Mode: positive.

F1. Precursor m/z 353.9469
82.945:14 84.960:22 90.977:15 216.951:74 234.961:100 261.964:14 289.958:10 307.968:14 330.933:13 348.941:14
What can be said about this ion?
Likely inorganic or metal-containing ion. Observed at 36 s.

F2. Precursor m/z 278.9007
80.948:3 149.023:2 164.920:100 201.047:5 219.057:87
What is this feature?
Likely inorganic or metal-containing ion. Observed at 43 s.

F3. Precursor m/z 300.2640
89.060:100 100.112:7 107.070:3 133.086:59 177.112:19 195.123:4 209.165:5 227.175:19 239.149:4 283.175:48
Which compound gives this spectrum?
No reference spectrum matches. Formula: undetermined. Small ions: 100.112 C6H14N+, 89.060 C4H9O2+. Observed at 178 s.

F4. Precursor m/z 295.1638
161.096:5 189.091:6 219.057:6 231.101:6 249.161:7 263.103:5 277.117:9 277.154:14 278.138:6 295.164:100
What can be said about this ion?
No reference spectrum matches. Formula: undetermined. Neutral losses: NH3 to 278.138, H2O to 277.154. Observed at 237 s.

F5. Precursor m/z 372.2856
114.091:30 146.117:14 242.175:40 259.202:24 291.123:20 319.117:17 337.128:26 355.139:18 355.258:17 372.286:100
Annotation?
C19H38N3O4+; most likely C19H37N3O4 as [M+H]+. No structure assigned. Observed at 259 s.

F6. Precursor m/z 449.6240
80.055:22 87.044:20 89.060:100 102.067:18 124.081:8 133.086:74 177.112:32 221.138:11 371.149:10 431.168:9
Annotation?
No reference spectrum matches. Formula: undetermined. Small ions: 133.086 C6H13O3+, 89.060 C4H9O2+, 87.044 C4H7O2+. Observed at 365 s.

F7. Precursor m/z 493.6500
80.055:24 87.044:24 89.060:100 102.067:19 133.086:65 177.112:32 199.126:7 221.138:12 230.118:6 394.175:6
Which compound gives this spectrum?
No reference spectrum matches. Formula: undetermined. Small ions: 133.086 C6H13O3+, 89.060 C4H9O2+, 87.044 C4H7O2+. Observed at 374 s.

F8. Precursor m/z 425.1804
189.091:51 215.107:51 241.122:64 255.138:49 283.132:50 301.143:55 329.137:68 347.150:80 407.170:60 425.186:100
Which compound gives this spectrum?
C21H29O9+; most likely C21H28O9 as [M+H]+. No structure assigned. Observed at 381 s.
Fragment ions: m/z 407.170 C21H27O8+ (loss of H2O); m/z 329.137 C19H21O5+ (loss of C2H8O4); m/z 301.143 C18H21O4+; m/z 255.138 C17H19O2+; m/z 241.122 C16H17O2+; m/z 215.107 C14H15O2+; m/z 189.091 C12H13O2+

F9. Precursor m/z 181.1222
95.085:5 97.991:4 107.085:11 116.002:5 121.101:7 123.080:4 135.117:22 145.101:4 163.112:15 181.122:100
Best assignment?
[M+H]+ of C11H16O2, probably Dihydroactinidiolide, CC1(C)CCCC2(C)OC(=O)C=C12. Class: Benzofurans. Observed at 472 s.
Possible structures for C11H16O2 [M+H]+ (probability): Dihydroactinidiolide, CC1(C)CCCC2(C)OC(=O)C=C12 83%; other 17%
Fragment ions: m/z 181.122 C11H17O2+ precursor; m/z 163.112 C11H15O+ (loss of H2O); m/z 145.101 C11H13+ (loss of 2 H2O); m/z 135.117 C10H15+ (loss of CH2O2); m/z 123.080 C8H11O+ (loss of C3H6O); m/z 121.101 C9H13+ (loss of C2H4O2); m/z 107.085 C8H11+ (loss of C3H6O2); m/z 95.085 C7H11+ (loss of C4H6O2)

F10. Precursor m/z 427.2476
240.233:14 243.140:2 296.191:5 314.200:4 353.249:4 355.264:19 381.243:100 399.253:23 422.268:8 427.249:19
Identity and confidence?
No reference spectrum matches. Formula: undetermined. Neutral losses: CO to 399.253, CH2O2 to 381.243. Observed at 516 s.

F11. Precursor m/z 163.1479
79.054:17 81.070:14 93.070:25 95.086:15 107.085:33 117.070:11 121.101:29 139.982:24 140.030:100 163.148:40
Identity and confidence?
The ion is C12H19+. This scan alone may not settle the call. Observed at 551 s.

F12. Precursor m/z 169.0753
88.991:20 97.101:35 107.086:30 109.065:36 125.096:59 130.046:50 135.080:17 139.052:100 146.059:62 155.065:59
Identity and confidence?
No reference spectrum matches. Formula: undetermined. Small ions: 109.065 C7H9O+. Observed at 556 s.

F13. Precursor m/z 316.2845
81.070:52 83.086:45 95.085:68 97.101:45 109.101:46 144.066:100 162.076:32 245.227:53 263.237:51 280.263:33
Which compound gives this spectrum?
The ion is C18H38NO3+. Observed at 564 s.
Fragment ions: m/z 280.263 C18H34NO+ (loss of 2 H2O); m/z 263.237 C18H31O+ (loss of 2 H2O + NH3); m/z 245.227 C18H29+ (loss of H9NO3); m/z 109.101 C8H13+; m/z 97.101 C7H13+; m/z 95.085 C7H11+; m/z 83.086 C6H11+; m/z 81.070 C6H9+

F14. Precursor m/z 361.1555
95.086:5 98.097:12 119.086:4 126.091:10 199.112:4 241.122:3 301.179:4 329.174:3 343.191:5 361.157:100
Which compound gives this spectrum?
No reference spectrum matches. Formula: undetermined. Small ions: 126.091 C7H12NO+, 119.086 C9H11+, 98.097 C6H12N+, 95.086 C7H11+. Observed at 584 s.

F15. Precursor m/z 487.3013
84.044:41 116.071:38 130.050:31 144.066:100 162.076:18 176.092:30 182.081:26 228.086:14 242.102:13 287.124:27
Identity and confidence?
[M+H]+ of C24H42N2O8; a weak lead is CCCCCCCCCCCC(=O)NC(CCC(=O)NC(CCCCC(=O)O)C(=O)O)C(=O)O or something close to it. Class: Carboxylic acids and derivatives. Observed at 598 s.
Fragment ions: m/z 287.124 C12H19N2O6+; m/z 242.102 C11H16NO5+; m/z 228.086 C10H14NO5+; m/z 182.081 C9H12NO3+; m/z 176.092 C7H14NO4+; m/z 162.076 C6H12NO4+; m/z 144.066 C6H10NO3+; m/z 130.050 C5H8NO3+; m/z 116.071 C5H10NO2+; m/z 84.044 C4H6NO+

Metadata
Source given for the study: environmental samples
MS platform: Q Exactive
Extract: solid phase extraction (PPL), methanol
Material: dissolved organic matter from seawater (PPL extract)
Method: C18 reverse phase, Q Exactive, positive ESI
Title: Lab ETNP 2017 and 2018
